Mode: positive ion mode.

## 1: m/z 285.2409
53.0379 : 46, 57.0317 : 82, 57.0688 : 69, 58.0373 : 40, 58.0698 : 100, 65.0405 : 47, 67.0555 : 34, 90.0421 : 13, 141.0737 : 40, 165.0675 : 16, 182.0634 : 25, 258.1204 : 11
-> The ion is C17H33O3+. A better scan would help confirm this. Much of the strong signal is not assigned to this ion. Observed at 153 s.

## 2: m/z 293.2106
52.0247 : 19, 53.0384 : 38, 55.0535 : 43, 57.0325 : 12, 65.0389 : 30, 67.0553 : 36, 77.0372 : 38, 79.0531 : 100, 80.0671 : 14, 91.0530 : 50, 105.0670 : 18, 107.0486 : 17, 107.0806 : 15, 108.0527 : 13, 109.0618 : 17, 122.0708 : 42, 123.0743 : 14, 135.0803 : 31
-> C18H29O3+; most likely C18H28O3 as [M+H]+. No structure assigned. (p = 0.82). Observed at 135 s.
Assigned peaks: 53.0384 C4H5+; 55.0535 C4H7+; 57.0325 C3H5O+; 65.0389 C5H5+; 67.0553 C5H7+; 77.0372 C6H5+; 79.0531 C6H7+; 91.0530 C7H7+; 107.0486 C7H7O+; 135.0803 C9H11O+

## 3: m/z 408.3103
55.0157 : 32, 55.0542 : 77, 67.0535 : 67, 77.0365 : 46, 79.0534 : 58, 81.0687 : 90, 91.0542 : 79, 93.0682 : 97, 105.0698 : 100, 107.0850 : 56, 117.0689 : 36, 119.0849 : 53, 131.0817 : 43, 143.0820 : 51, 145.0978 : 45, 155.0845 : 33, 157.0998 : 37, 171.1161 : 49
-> C24H42NO4+; most likely C24H38O4 as [M+NH4]+. No structure assigned. (p = 0.73). Observed at 133 s.
Assigned peaks: 55.0542 C4H7+; 67.0535 C5H7+; 79.0534 C6H7+; 81.0687 C6H9+; 91.0542 C7H7+; 93.0682 C7H9+; 105.0698 C8H9+; 107.0850 C8H11+; 117.0689 C9H9+; 119.0849 C9H11+; 155.0845 C12H11+; 157.0998 C12H13+; 171.1161 C13H15+

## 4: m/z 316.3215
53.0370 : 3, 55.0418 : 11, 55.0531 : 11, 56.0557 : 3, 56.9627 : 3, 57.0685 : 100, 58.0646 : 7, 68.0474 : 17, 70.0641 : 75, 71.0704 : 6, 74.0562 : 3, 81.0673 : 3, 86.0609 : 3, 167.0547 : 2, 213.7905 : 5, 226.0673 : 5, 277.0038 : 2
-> Tentatively 2-[2-hydroxyethyl(pentadecyl)amino]ethanol, CCCCCCCCCCCCCCCN(CCO)CCO or a related isomer (C19H41NO2, [M+H]+). Class: Organonitrogen compounds. (p = 0.55). Observed at 137 s.
Chance of each structure for C19H41NO2 [M+H]+: 2-[2-hydroxyethyl(pentadecyl)amino]ethanol, CCCCCCCCCCCCCCCN(CCO)CCO: 0.55; none of these: 0.45
Assigned peaks: 55.0531 C4H7+; 57.0685 C4H9+; 58.0646 C3H8N+; 70.0641 C4H8N+

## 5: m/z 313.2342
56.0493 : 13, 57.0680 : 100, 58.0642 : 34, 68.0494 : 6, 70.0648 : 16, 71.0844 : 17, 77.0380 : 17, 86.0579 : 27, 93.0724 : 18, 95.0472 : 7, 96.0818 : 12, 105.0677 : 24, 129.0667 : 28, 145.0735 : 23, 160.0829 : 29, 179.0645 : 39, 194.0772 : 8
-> By mass alone: 96.0818 C6H10N+, 71.0844 C5H11+, 70.0648 C4H8N+, 68.0494 C4H6N+, 58.0642 C3H8N+, 57.0680 C4H9+, 56.0493 C3H6N+. Observed at 142 s.

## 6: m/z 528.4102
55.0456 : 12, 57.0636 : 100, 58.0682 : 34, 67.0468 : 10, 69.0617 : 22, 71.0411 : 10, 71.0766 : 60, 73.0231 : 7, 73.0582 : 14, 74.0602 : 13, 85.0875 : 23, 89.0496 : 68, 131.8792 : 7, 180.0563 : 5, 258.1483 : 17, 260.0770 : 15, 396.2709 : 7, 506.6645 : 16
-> Tentative composition C26H58NO9+. A better scan would help confirm this. Much of the strong signal is not assigned to this ion. Observed at 139 s.

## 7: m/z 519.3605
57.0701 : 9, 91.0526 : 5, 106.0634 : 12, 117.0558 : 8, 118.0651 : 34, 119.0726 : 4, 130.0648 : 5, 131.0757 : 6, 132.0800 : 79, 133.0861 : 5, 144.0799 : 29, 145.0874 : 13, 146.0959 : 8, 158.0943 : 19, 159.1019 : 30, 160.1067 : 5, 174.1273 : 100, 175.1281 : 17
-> By mass alone: 118.0651 C8H8N+, 57.0701 C4H9+. Observed at 163 s.

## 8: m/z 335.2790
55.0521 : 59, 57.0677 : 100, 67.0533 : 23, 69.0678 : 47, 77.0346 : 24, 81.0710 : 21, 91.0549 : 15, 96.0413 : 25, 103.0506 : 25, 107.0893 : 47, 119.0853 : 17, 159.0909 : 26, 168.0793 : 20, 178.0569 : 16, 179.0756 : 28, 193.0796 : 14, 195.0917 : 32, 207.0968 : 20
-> The ion is C18H39O5+. A better scan would help confirm this. Much of the strong signal is not assigned to this ion. Observed at 142 s.

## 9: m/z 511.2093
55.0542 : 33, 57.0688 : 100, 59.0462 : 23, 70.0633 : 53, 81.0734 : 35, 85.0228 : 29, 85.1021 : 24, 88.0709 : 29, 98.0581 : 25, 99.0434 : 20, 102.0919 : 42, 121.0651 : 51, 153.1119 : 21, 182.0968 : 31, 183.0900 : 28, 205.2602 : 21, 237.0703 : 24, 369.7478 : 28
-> By mass alone: 85.1021 C6H13+, 70.0633 C4H8N+, 57.0688 C4H9+, 55.0542 C4H7+. Observed at 160 s.

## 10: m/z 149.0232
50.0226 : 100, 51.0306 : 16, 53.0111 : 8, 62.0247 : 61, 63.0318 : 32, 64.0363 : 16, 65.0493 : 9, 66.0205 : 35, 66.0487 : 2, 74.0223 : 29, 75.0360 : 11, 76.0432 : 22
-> Tentative composition C8H5O3+. A better scan would help confirm this. Much of the strong signal is not assigned to this ion. Observed at 149 s.

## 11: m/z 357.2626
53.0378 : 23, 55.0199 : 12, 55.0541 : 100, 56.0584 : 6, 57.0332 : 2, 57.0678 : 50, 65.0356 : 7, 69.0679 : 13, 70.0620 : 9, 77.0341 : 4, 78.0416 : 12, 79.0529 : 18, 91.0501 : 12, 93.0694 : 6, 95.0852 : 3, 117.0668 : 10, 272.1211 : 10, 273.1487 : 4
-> The ion is C20H37O5+. A better scan would help confirm this. (p = 0.95). Observed at 142 s.
Chance of each structure for C20H36O5 [M+H]+: 13,14-dihydro Prostaglandin E1, CCCCCC(O)CCC1C(O)CC(=O)C1CCCCCCC(=O)O: 0.13; none of these: 0.87
Assigned peaks: 53.0378 C4H5+; 55.0541 C4H7+; 79.0529 C6H7+; 93.0694 C7H9+

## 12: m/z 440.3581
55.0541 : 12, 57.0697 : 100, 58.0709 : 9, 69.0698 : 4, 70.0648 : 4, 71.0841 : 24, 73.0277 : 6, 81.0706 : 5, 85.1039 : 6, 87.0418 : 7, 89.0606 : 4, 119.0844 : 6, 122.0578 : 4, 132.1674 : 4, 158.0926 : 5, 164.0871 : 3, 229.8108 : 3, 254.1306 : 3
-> C22H50NO7+; most likely C22H46O7 as [M+NH4]+. No structure assigned. Class: Organooxygen compounds. (p = 0.81). Observed at 140 s.
Chance of each structure for C22H46O7 [M+NH4]+: CCCCCCCCCCOCCOCCOCCOCCOCCOCCO: 0.50; none of these: 0.50
Assigned peaks: 55.0541 C4H7+; 57.0697 C4H9+; 69.0698 C5H9+; 71.0841 C5H11+; 73.0277 C3H5O2+; 81.0706 C6H9+; 89.0606 C4H9O2+; 119.0844 C9H11+

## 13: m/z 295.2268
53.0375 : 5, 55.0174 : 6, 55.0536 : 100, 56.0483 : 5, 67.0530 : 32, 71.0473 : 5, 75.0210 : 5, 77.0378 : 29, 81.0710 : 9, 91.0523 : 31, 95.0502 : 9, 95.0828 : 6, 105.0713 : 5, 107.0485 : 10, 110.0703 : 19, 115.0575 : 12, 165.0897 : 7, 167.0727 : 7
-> C18H31O3+; most likely C18H30O3 as [M+H]+. No structure assigned. (p = 0.82). Observed at 157 s.
Assigned peaks: 53.0375 C4H5+; 55.0174 C3H3O+; 55.0536 C4H7+; 67.0530 C5H7+; 71.0473 C4H7O+; 77.0378 C6H5+; 81.0710 C6H9+; 91.0523 C7H7+; 95.0502 C6H7O+; 107.0485 C7H7O+; 165.0897 C10H13O2+

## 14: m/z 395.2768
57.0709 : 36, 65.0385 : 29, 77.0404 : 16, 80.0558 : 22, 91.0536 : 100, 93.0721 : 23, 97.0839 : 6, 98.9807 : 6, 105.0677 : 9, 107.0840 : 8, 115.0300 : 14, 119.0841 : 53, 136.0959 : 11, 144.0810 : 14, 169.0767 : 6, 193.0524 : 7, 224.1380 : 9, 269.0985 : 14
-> Tentative composition C23H39O5+. A better scan would help confirm this. (p = 0.78). Observed at 146 s.
Chance of each structure for C23H38O5 [M+H]+: Gemeprost, CCCCC(C)(C)C(O)C=CC1C(O)CC(=O)C1CCCCC=CC(=O)OC: 0.26; none of these: 0.74
Assigned peaks: 57.0709 C4H9+; 65.0385 C5H5+; 91.0536 C7H7+; 107.0840 C8H11+; 119.0841 C9H11+

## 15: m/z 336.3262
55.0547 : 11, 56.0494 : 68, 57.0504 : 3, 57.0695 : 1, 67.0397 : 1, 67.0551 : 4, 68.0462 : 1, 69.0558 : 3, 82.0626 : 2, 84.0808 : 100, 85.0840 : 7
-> Tentative formulas, best first: C22H42NO+ (77% of fragment height). If right, neutral C22H41NO, [M+H]+. If C22H42NO+: fragments: 84.0808 C5H10N+, 56.0494 C3H6N+, 55.0547 C4H7+. Observed at 156 s.

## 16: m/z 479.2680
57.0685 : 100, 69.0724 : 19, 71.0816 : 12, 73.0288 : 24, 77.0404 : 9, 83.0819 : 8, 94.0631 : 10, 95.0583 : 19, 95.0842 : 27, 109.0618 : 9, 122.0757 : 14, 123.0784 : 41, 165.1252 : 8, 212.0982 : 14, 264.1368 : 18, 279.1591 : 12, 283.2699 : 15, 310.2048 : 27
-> Tentative composition C28H41NaO3P+. This ion alone may not settle the call. Observed at 179 s.

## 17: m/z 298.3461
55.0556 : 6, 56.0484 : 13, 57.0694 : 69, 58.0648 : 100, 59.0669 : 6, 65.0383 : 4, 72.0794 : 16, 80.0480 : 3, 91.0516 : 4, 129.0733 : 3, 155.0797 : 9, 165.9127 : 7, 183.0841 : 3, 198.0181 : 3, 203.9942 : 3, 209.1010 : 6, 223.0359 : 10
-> Tentative composition C20H44N+. Class: Organonitrogen compounds. (p = 0.88). Observed at 161 s.
Assigned peaks: 55.0556 C4H7+; 57.0694 C4H9+; 58.0648 C3H8N+; 72.0794 C4H10N+

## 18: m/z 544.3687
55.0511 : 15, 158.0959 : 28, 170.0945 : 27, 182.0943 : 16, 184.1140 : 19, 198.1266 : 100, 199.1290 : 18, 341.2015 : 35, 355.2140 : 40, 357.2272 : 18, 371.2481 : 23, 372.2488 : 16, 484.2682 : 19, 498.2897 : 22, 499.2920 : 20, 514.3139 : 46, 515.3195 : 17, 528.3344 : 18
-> Tentative composition C38H46N3+. (p = 0.68). Observed at 174 s.
Chance of each structure for C38H45N3 [M+H]+: CC1=CC(C)(C)Nc2ccc(Cc3cc(Cc4ccc5c(c4)C(C)=CC(C)(C)N5)c4c(c3)C(C)=CC(C)(C)N4)cc21: 0.11; CC1=CC(C)(C)Nc2ccc(C(C)(c3ccc4c(c3)C(C)=CC(C)(C)N4)c3ccc4c(c3)C(C)=CC(C)(C)N4)cc21 (in silico): 0.10; none of these: 0.79
Assigned peaks: 158.0959 C11H12N+; 170.0945 C12H12N+; 182.0943 C13H12N+; 198.1266 C14H16N+; 341.2015 C24H25N2+; 355.2140 C25H27N2+; 371.2481 C26H31N2+; 528.3344 C37H42N3+ (loss of CH4)

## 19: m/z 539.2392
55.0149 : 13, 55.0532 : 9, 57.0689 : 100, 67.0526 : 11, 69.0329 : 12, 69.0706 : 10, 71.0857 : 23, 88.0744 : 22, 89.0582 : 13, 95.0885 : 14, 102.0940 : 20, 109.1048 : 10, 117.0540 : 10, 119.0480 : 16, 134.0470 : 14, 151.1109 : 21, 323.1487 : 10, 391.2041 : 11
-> By mass alone: 117.0540 C5H9O3+, 89.0582 C4H9O2+, 88.0744 C4H10NO+, 71.0857 C5H11+, 69.0706 C5H9+, 57.0689 C4H9+, 55.0532 C4H7+. Observed at 164 s.

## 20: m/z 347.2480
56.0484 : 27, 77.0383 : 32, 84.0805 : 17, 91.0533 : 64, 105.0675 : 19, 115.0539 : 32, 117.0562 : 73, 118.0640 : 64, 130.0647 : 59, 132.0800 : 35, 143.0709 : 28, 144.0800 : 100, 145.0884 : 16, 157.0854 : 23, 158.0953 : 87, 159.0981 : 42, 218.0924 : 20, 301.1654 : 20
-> Tentative composition C24H31N2+. (p = 0.57). Observed at 163 s.
Chance of each structure for C24H30N2 [M+H]+: CC1=CC(C)(C)Nc2ccc(C3(C)CC(C)(C)Nc4ccccc43)cc21: 0.16; none of these: 0.84
Assigned peaks: 56.0484 C3H6N+; 77.0383 C6H5+; 84.0805 C5H10N+; 91.0533 C7H7+; 115.0539 C9H7+; 118.0640 C8H8N+; 130.0647 C9H8N+; 132.0800 C9H10N+; 144.0800 C10H10N+; 158.0953 C11H12N+

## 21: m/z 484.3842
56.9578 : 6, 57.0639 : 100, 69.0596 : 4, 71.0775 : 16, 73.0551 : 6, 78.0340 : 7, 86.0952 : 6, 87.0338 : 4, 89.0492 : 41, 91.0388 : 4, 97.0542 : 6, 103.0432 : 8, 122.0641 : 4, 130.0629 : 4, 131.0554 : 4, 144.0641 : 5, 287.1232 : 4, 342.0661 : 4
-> The ion is C24H54NO8+. A better scan would help confirm this. Much of the strong signal is not assigned to this ion. Observed at 139 s.

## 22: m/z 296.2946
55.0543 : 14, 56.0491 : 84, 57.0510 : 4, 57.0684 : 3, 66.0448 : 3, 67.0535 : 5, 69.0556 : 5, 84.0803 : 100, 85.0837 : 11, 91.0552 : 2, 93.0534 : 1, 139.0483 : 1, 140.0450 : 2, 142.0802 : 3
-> Tentative composition C19H38NO+. (p = 0.68). Observed at 138 s.
Chance of each structure for C19H37NO [M+H]+: CCCCCCCCCCCCC(=O)CC1CCCCN1 (in silico): 0.11; none of these: 0.89
Assigned peaks: 55.0543 C4H7+; 56.0491 C3H6N+; 67.0535 C5H7+; 84.0803 C5H10N+

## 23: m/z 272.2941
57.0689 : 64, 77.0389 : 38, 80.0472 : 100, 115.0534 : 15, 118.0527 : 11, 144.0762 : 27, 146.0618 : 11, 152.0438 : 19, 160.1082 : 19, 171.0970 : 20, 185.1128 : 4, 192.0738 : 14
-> Tentative composition C17H38NO+. A better scan would help confirm this. Much of the strong signal is not assigned to this ion. Observed at 137 s.

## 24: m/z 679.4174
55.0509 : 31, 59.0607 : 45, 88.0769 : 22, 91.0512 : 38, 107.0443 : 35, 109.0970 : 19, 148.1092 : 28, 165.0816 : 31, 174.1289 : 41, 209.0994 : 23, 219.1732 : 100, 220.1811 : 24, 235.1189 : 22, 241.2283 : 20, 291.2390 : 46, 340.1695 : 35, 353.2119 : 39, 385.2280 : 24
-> The ion is C39H60NaO8+. This ion alone may not settle the call. Observed at 165 s.

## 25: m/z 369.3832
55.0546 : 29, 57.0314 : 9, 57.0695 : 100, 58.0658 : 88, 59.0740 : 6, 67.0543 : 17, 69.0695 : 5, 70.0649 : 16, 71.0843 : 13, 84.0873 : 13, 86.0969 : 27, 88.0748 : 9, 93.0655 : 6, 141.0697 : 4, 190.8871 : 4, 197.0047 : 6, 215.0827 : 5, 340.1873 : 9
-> Tentatively Stearamidopropyl dimethylamine, CCCCCCCCCCCCCCCCCC(=O)NCCCN(C)C or a related isomer (C23H48N2O, [M+H]+). Class: Fatty Acyls. (p = 0.66). Observed at 177 s.
Chance of each structure for C23H48N2O [M+H]+: Stearamidopropyl dimethylamine, CCCCCCCCCCCCCCCCCC(=O)NCCCN(C)C: 0.66; N-[3-(dimethylamino)propyl]-16-methylheptadecanamide, CC(C)CCCCCCCCCCCCCCC(=O)NCCCN(C)C: 0.05; none of these: 0.29
Assigned peaks: 55.0546 C4H7+; 57.0695 C4H9+; 58.0658 C3H8N+; 67.0543 C5H7+; 69.0695 C5H9+; 70.0649 C4H8N+; 71.0843 C5H11+; 86.0969 C5H12N+; 88.0748 C4H10NO+

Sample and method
Organism: Antarctic bacteria
Acquired on: Agilent QTOF
Study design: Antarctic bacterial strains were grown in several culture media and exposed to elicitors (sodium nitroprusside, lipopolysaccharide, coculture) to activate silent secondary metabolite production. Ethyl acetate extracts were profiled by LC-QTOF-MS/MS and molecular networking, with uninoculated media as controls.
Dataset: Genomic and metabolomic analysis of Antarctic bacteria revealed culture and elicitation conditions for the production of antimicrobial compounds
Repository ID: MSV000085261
